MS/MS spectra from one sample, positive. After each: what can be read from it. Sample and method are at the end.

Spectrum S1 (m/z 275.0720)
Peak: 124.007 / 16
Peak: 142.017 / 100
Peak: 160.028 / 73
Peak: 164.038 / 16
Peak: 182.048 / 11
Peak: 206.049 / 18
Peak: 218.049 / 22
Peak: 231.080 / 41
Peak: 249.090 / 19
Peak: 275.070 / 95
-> Reads as calcium adduct ion (CaC12H15N2O3+). Estimated probability 0.83. RT = 1.2 min

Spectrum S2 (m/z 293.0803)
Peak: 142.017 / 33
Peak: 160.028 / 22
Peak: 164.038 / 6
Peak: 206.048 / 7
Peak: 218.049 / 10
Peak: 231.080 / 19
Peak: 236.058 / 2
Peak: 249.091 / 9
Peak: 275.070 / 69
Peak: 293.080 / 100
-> Reads as calcium adduct ion (CaC12H17N2O4+). Estimated probability 0.71. RT = 1.1 min

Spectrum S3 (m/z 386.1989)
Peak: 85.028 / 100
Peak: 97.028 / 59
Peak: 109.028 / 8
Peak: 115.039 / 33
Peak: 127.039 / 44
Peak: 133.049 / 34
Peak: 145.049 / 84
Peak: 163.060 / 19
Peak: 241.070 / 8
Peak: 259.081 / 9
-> Tentative formulas, best first: C19H32NO5S+ 0.70. If C19H32NO5S+: fragment formulas: 145.049 C6H9O4+, 133.049 C5H9O4+, 127.039 C6H7O3+, 115.039 C5H7O3+, 97.028 C5H5O2+, 85.028 C4H5O2+. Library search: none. RT = 1.6 min

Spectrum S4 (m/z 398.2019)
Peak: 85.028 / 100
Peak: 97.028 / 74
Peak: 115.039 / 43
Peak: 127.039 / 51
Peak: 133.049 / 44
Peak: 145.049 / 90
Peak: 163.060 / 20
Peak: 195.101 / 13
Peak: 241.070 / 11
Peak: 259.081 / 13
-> Fragment formulas: 145.049 C6H9O4+, 85.028 C4H5O2+. Tentatively C=C(C)CCOC1OC(COC2OCC(O)C(O)C2O)C(O)C(O)C1O or a related isomer (C16H28O10, [M+NH4]+). Likely class: Fatty Acyls. Estimated probability 0.52. RT = 1.7 min.
Possible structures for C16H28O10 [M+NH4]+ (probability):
  C=C(C)CCOC1OC(COC2OCC(O)C(O)C2O)C(O)C(O)C1O: 0.08
  C=C(C)CCOC1OC(COC2OC(CO)C(O)C2O)C(O)C(O)C1O: 0.05
  CCC=CCOC1OC(COC2OCC(O)C(O)C2O)C(O)C(O)C1O: 0.05
  not listed: 0.82

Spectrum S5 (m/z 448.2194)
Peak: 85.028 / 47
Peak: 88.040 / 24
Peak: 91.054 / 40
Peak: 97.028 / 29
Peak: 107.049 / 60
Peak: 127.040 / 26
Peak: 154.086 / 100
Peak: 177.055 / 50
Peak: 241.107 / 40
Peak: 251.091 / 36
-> By mass alone: 154.086 C8H12NO2+, 107.049 C7H7O+, 97.028 C5H5O2+, 91.054 C7H7+, 88.040 C3H6NO2+, 85.028 C4H5O2+. No confident formula. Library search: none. RT = 1.8 min

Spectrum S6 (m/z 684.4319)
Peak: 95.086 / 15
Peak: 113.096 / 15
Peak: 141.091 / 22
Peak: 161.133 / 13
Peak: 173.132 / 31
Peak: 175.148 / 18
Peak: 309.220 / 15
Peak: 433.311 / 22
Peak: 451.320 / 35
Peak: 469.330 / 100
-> Assigned ions: 175.148 C13H19+, 173.132 C13H17+, 141.091 C8H13O2+. Ion C36H62NO11+, likely [M+NH4]+ of C36H58O11; structure open. Estimated probability 0.96. RT = 2.9 min

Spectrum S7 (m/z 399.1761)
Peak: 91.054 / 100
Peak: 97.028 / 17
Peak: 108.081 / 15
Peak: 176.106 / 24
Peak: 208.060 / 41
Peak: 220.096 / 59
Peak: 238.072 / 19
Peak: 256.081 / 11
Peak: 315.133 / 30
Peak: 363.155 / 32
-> Likely metal adduct ion. Estimated probability 0.61. RT = 1.1 min

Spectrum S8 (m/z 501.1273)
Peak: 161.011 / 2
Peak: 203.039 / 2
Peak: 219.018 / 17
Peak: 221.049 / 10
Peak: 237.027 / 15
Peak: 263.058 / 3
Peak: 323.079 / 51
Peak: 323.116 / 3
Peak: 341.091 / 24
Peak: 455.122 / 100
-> Mass differences fit CH2O2 to 455.122. Tentative formulas, best first: C19H25N4O10S+ 0.32. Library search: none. RT = 2.2 min

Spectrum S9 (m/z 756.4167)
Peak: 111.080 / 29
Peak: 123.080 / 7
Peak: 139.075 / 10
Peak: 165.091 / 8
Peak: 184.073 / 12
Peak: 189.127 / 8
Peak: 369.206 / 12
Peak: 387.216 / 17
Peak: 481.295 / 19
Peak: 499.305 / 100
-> Peaks explained: 499.305 C30H43O6+, 111.080 C7H11O+. Ion C38H62NO14+, likely [M+NH4]+ of C38H58O14; structure open. Likely class: Steroids and steroid derivatives. Estimated probability 0.72. RT = 3.2 min.
Possible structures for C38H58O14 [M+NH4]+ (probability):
  CC(=O)OC(C)(C)C=CC(=O)C(C)(O)C1C(O)CC2(C)C3C(O)C=C4C(CC(OC5OC(CO)C(O)C(O)C5O)C(O)C4(C)C)C3(C)C(=O)CC12C (in silico): 0.10
  not listed: 0.90

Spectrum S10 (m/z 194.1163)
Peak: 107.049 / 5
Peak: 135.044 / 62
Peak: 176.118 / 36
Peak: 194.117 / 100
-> Mass differences fit C3H9N to 135.044. Fragment formulas: 135.044 C8H7O2+, 107.049 C7H7O+. Ion formula probably C11H16NO2+. Estimated probability 0.61. RT = 1.4 min

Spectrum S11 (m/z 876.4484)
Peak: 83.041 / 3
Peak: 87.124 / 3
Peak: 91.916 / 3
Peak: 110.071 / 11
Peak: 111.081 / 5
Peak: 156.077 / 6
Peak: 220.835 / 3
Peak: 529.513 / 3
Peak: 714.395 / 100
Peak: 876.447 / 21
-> Mass differences fit C6H10O5 to 714.395. By mass alone: 156.077 C6H10N3O2+, 110.071 C5H8N3+. No confident formula. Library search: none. RT = 2.6 min

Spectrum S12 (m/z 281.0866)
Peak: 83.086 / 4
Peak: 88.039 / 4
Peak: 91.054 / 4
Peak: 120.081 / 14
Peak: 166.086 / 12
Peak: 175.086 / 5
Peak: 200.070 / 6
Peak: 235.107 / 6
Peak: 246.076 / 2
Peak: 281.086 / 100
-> By mass alone: 88.039 C3H6NO2+. No confident formula. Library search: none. RT = 1.3 min

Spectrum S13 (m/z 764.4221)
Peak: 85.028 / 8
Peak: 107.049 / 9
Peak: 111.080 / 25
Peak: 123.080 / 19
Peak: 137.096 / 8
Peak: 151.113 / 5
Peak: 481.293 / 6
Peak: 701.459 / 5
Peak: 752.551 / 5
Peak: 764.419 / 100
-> By mass alone: 137.096 C9H13O+, 123.080 C8H11O+, 111.080 C7H11O+, 107.049 C7H7O+, 85.028 C4H5O2+. No confident formula. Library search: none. RT = 2.9 min

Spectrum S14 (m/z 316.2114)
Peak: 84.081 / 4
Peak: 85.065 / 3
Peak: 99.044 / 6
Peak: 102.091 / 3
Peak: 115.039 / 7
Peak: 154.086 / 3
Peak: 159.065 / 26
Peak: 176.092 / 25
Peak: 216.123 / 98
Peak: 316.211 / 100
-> [M+H]+ of C16H29NO5; best candidate, uncertain: COC(=O)CCC(=O)OCCN1C(C)(C)CC(O)CC1(C)C. Estimated probability 0.66. RT = 1.5 min.
Possible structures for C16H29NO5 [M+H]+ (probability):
  COC(=O)CCC(=O)OCCN1C(C)(C)CC(O)CC1(C)C: 0.66
  C=C(CC(=O)OC)OOCCN1C(C)(C)CC(O)CC1(C)C: 0.06
  COC(=O)CCC(=O)OCCN1C(C)(C)CCC(O)C1(C)C: 0.03
  not listed: 0.25

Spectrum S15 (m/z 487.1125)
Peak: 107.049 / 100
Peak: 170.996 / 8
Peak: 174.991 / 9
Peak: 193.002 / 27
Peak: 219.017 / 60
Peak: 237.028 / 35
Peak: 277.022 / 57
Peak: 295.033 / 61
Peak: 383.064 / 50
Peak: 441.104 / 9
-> By mass alone: 107.049 C7H7O+. Tentative formulas, best first: C18H23N4O10S+ 0.47. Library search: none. RT = 1.6 min

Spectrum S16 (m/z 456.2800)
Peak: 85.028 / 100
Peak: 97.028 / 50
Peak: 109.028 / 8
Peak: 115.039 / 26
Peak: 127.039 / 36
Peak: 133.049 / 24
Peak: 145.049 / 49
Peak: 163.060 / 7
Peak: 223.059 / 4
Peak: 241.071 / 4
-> Main product ions: 145.049 C6H9O4+, 133.049 C5H9O4+, 127.039 C6H7O3+, 115.039 C5H7O3+, 97.028 C5H5O2+, 85.028 C4H5O2+. Tentatively CCCCCCCCOC1OC(COC2OC(C)C(O)C(O)C2O)C(O)C(O)C1O or a related isomer (C20H38O10, [M+NH4]+). Likely class: Fatty Acyls. Estimated probability 0.52. RT = 3.3 min

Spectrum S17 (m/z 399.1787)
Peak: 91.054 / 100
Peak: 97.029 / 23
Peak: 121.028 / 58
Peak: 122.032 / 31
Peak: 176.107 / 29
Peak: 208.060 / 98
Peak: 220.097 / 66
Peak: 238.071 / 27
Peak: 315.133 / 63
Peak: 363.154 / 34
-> By mass alone: 97.029 C5H5O2+, 91.054 C7H7+. No confident formula. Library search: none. RT = 1.4 min

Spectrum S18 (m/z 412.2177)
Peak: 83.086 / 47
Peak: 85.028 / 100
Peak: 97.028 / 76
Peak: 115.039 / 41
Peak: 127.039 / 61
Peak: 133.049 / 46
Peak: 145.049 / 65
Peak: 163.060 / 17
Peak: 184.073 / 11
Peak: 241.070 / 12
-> Fragments: 145.049 C6H9O4+, 133.049 C5H9O4+, 127.039 C6H7O3+, 97.028 C5H5O2+, 85.028 C4H5O2+, 83.086 C6H11+. [M+NH4]+ of C17H30O10; probably 3-Hexenylvicianoside, CCC=CCCOC1OC(COC2OCC(O)C(O)C2O)C(O)C(O)C1O or a near isomer. Likely class: Fatty Acyls. Estimated probability 0.75. RT = 2.3 min.
Possible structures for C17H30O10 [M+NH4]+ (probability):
  3-Hexenylvicianoside, CCC=CCCOC1OC(COC2OCC(O)C(O)C2O)C(O)C(O)C1O: 0.40
  CCC=CCCOC1OC(COC2OC(CO)C(O)C2O)C(O)C(O)C1O: 0.09
  CCC=CCCOC1OC(COC2OCC(O)(CO)C2O)C(O)C(O)C1O: 0.04
  not listed: 0.47

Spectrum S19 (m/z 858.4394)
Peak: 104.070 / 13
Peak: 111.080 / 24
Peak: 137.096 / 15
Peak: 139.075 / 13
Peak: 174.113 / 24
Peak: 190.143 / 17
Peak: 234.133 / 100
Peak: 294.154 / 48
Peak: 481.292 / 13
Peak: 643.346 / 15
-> By mass alone: 174.113 C8H16NO3+, 137.096 C9H13O+, 111.080 C7H11O+, 104.070 C4H10NO2+. No confident formula. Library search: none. RT = 2.9 min

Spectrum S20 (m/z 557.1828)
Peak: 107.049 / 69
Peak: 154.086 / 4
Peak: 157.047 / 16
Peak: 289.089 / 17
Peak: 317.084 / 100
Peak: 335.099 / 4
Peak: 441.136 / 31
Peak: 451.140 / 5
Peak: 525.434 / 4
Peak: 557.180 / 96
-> By mass alone: 107.049 C7H7O+. No confident formula. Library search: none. RT = 1.7 min

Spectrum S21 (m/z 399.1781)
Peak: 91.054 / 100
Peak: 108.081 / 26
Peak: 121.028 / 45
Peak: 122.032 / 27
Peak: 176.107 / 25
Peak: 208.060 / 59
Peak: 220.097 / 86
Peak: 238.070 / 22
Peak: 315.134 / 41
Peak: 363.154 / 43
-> Likely metal adduct ion. Estimated probability 0.61. RT = 1.3 min

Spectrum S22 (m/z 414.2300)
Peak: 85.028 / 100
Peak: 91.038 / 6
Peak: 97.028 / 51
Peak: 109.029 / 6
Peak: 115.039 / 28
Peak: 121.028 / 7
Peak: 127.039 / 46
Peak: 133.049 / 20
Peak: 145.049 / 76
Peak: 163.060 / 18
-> Tentative formulas, best first: C21H36NO5S+ 0.80. The first would be C21H35NO5S as [M+H]+. If C21H36NO5S+: main product ions: 145.049 C6H9O4+, 85.028 C4H5O2+. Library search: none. RT = 2.4 min

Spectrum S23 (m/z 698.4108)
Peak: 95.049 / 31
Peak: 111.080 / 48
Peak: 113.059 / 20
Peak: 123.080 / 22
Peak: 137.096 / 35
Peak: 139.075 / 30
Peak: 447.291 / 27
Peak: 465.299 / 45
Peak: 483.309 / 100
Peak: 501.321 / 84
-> Fragment formulas: 501.321 C30H45O6+, 111.080 C7H11O+. Ion formula C36H60NO12+; adduct and structure open. Likely class: Steroids and steroid derivatives. Estimated probability 0.95. RT = 2.8 min

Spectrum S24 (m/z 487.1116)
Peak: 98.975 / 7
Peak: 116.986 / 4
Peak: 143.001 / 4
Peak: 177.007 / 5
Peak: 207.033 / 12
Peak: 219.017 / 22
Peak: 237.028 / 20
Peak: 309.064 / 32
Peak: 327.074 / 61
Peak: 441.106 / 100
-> Likely metal adduct ion. Estimated probability 0.55. RT = 1.8 min

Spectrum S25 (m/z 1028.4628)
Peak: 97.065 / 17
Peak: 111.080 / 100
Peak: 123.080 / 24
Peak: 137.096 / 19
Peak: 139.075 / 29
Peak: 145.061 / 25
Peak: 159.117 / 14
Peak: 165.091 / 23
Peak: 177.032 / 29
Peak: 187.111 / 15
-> By mass alone: 159.117 C12H15+, 145.061 C5H9N2O3+, 137.096 C9H13O+, 123.080 C8H11O+, 111.080 C7H11O+, 97.065 C6H9O+. No confident formula. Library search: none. RT = 2.7 min

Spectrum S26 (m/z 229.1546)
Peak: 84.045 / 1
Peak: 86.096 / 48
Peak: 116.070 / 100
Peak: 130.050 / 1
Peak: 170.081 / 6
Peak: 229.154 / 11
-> Fragment formulas: 170.081 C8H12NO3+, 116.070 C5H10NO2+, 86.096 C5H12N+. Tentatively H-Ile-Pro-OH, CCC(C)C(N)C(=O)N1CCCC1C(=O)O or a related isomer (C11H20N2O3, [M+H]+). Likely class: Carboxylic acids and derivatives. Estimated probability 0.51. RT = 1.2 min.
Possible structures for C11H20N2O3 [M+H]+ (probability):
  H-Ile-Pro-OH, CCC(C)C(N)C(=O)N1CCCC1C(=O)O: 0.18
  Leucylproline, CC(C)CC(N)C(=O)N1CCCC1C(=O)O: 0.14
  not listed: 0.68

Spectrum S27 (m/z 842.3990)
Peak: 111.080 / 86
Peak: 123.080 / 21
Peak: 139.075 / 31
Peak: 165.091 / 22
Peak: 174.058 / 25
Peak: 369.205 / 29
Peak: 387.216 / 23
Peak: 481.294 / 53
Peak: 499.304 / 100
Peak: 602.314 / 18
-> Ion formula probably C41H64NO15S+. Estimated probability 0.69. RT = 3.0 min

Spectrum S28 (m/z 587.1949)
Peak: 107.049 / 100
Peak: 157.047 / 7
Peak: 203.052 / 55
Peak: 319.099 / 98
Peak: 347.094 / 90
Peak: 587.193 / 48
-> Ion C24H36NaO15+, likely [M+Na]+ of C24H36O15; structure open. Likely class: Organooxygen compounds. A better scan would help confirm this. Estimated probability 0.89. RT = 1.7 min

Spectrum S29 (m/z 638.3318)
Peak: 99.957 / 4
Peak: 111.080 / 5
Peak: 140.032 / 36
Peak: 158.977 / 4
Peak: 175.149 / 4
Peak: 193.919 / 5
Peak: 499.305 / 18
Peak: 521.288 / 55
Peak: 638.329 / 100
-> By mass alone: 111.080 C7H11O+. Tentative formulas, best first: C36H48NO9+ 0.43. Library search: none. RT = 3.1 min

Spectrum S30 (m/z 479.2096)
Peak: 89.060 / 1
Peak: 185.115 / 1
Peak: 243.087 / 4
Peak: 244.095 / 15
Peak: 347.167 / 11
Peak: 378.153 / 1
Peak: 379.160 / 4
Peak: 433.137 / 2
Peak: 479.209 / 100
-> Mass differences fit C5H8O4 to 347.167. Ion formula C19H36NaO12+; adduct and structure open. This ion alone may not settle the call. RT = 2.2 min

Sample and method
Species: Cucumis melo and Bacillus subtilis
MS platform: Q Exactive
Preparation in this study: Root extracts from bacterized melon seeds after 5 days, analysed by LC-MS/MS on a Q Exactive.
Setting: root position: inicio
Material: seed root
Strain: FZB42
Time: 5 days
Genotype: fen knockout
Study: Bacterized roots 3
Keywords: bacterial interactions
MassIVE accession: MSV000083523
